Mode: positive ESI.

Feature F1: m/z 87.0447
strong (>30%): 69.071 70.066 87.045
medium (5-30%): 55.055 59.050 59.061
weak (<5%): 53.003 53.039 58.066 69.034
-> Mass differences fit CO to 59.050. Fragments with one fitting formula: 59.050 C3H7O+, 55.055 C4H7+. Observed at 990 s.

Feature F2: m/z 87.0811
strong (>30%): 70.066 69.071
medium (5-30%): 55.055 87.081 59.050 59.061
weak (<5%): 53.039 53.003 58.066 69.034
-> Mass differences fit H2O to 69.071, C2H4 to 59.050, CH4O to 55.055. Fragments with one fitting formula: 69.071 C5H9+, 59.061 C2H7N2+, 59.050 C3H7O+, 55.055 C4H7+. Observed at 995 s.

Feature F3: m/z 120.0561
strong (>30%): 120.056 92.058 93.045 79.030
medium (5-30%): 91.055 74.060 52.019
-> Mass differences fit HCN to 93.045. Ion formula C6H6N3+; adduct and structure open. Observed at 1003 s.

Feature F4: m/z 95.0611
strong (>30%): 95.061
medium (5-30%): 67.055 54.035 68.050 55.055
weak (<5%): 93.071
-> Mass differences fit HCN to 68.050. Ion formula C5H7N2+; adduct and structure open. Observed at 1011 s.

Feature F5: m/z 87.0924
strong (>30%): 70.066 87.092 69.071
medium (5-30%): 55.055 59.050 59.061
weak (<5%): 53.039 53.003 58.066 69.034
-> Mass differences fit NH3 to 70.066. Peaks explained: 70.066 C4H8N+, 59.061 C2H7N2+. Likely formula C4H10N2 ([M+H]+, ion C4H11N2+). Observed at 1014 s.
Ranked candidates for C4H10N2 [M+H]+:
- 3-methylcyclopropane-1,2-diamine, CC1C(N)C1N: 6%
- 2-methylpropanimidamide, CC(C)C(=N)N: 3%
- 1-Aminopyrrolidine, NN1CCCC1: 3%
- not listed: 88%

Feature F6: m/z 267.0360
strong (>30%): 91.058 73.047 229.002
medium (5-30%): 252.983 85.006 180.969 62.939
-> Reads as metal adduct ion. This scan alone may not settle the call. Observed at 1013 s.

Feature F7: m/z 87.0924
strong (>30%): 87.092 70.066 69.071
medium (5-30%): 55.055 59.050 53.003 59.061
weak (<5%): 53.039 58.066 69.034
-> Mass differences fit NH3 to 70.066. Likely formula C4H10N2 ([M+H]+, ion C4H11N2+). Observed at 1001 s.

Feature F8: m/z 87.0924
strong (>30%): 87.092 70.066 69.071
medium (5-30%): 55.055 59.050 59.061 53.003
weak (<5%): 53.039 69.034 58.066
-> Mass differences fit NH3 to 70.066. Likely formula C4H10N2 ([M+H]+, ion C4H11N2+). Observed at 1007 s.

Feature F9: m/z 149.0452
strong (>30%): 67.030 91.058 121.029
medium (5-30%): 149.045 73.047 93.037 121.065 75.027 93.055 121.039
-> Fragments with one fitting formula: 93.055 C3H9O3+, 67.030 C3H3N2+. Observed at 1012 s.

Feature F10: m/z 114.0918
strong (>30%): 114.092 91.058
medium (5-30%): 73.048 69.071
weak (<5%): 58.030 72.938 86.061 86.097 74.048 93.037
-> Mass differences fit CH3NO to 69.071. Assigned ions: 69.071 C5H9+, 58.030 C2H4NO+. Ion formula C6H12NO+; adduct and structure open. Observed at 1007 s.

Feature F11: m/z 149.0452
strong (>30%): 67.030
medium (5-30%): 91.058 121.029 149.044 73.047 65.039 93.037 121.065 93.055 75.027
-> Fragments with one fitting formula: 93.055 C3H9O3+, 67.030 C3H3N2+. Observed at 989 s.

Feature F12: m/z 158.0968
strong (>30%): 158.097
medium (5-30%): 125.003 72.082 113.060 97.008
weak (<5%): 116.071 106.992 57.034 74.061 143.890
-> Not annotated. Observed at 1015 s.

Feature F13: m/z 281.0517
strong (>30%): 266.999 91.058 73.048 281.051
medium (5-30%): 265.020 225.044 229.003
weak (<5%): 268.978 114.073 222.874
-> Reads as siloxane background ion. Observed at 1010 s.

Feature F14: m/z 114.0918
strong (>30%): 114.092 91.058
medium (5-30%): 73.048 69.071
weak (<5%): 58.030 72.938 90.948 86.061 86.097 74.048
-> Mass differences fit CH3NO to 69.071. Ion formula C6H12NO+; adduct and structure open. Observed at 1017 s.

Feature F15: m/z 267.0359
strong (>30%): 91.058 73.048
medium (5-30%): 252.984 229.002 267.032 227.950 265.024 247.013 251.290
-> Reads as metal adduct ion. This scan alone may not settle the call. Observed at 996 s.

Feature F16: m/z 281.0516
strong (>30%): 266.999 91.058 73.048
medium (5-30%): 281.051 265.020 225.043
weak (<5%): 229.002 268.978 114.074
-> Reads as siloxane background ion. Observed at 994 s.

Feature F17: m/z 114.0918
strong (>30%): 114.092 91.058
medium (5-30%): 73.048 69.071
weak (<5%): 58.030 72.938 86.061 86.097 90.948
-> Mass differences fit CH3NO to 69.071. Ion formula C6H12NO+; adduct and structure open. Observed at 1012 s.

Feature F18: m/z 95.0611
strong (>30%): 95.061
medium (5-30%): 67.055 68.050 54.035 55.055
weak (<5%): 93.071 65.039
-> Mass differences fit HCN to 68.050. Peaks explained: 68.050 C4H6N+, 55.055 C4H7+, 54.035 C3H4N+. Ion formula C5H7N2+; adduct and structure open. Observed at 1005 s.

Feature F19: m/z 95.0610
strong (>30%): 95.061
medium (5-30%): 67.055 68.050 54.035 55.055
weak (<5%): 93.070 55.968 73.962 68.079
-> Mass differences fit HCN to 68.050. Ion formula C5H7N2+; adduct and structure open. Observed at 1017 s.

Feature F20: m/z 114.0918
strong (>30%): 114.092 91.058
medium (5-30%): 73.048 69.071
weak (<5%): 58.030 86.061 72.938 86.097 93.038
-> Mass differences fit CH3NO to 69.071. Ion formula C6H12NO+; adduct and structure open. Observed at 991 s.

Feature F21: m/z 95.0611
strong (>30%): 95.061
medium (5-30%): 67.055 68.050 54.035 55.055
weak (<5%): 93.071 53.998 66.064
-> Mass differences fit HCN to 68.050. Fragments: 68.050 C4H6N+, 54.035 C3H4N+. Ion formula C5H7N2+; adduct and structure open. Observed at 1000 s.

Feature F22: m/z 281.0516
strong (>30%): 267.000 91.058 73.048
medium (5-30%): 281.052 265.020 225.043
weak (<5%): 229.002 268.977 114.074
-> Reads as siloxane background ion. Observed at 1005 s.

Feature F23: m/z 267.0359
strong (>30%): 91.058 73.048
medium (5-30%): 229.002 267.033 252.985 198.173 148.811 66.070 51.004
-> Reads as metal adduct ion. This scan alone may not settle the call. Observed at 1002 s.

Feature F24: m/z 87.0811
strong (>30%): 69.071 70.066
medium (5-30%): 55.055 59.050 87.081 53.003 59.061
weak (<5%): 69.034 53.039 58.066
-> Mass differences fit H2O to 69.071, C2H4 to 59.050, CH4O to 55.055. Fragments with one fitting formula: 69.071 C5H9+, 59.061 C2H7N2+, 59.050 C3H7O+, 55.055 C4H7+. Observed at 989 s.

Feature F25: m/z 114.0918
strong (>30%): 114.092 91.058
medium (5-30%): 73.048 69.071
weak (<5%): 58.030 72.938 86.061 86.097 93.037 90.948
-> Mass differences fit CH3NO to 69.071. Ion formula C6H12NO+; adduct and structure open. Observed at 1002 s.

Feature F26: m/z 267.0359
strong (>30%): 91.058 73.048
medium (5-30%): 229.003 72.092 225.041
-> Reads as metal adduct ion. This scan alone may not settle the call. Observed at 1007 s.

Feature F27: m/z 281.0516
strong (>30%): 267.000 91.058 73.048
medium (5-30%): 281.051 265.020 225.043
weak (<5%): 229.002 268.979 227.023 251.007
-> Reads as siloxane background ion. Observed at 1016 s.

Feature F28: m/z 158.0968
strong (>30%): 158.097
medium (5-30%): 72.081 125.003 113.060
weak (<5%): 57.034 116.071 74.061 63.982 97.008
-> Ion formula probably C11H12N+. Possibly formed in the source. Observed at 1004 s.

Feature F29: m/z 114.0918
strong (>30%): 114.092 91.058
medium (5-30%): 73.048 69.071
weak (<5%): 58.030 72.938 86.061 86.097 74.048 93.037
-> Mass differences fit CH3NO to 69.071. Main product ions: 69.071 C5H9+, 58.030 C2H4NO+. Ion formula C6H12NO+; adduct and structure open. Observed at 996 s.

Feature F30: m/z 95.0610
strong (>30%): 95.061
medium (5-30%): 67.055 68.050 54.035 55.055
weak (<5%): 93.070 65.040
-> Mass differences fit HCN to 68.050. Ion formula C5H7N2+; adduct and structure open. Observed at 993 s.

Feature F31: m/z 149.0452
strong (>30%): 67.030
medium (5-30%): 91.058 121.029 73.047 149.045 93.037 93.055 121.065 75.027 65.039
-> Fragments with one fitting formula: 93.055 C3H9O3+, 67.030 C3H3N2+. Observed at 994 s.

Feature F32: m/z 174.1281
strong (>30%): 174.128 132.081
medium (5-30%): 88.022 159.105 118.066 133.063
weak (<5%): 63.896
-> Mass differences fit C3H6 to 132.081, C4H8 to 118.066. Likely formula C12H15N ([M+H]+, ion C12H16N+). Observed at 1011 s.
Ranked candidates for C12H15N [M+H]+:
- 2,2,4-Trimethyl-1,2-dihydroquinoline, CC1=CC(C)(C)Nc2ccccc21: 50%
- not listed: 50%

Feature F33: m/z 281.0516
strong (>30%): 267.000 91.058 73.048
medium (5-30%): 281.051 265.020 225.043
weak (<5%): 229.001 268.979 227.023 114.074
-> Reads as siloxane background ion. Observed at 999 s.

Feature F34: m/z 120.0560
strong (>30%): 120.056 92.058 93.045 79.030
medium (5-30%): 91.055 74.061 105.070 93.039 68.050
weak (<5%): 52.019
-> Mass differences fit HCN to 93.045. Peaks explained: 93.045 C5H5N2+, 79.030 C4H3N2+, 52.019 C3H2N+. Ion formula C6H6N3+; adduct and structure open. Observed at 991 s.

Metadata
Acquired on: Q Exactive HF
Study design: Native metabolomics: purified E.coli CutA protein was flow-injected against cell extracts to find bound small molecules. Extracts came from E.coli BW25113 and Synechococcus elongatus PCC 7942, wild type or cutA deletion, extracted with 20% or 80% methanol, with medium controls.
Run type: medium control
Medium: LB
Treatment: CutA protein flow injection
Extract: 80% methanol
Study: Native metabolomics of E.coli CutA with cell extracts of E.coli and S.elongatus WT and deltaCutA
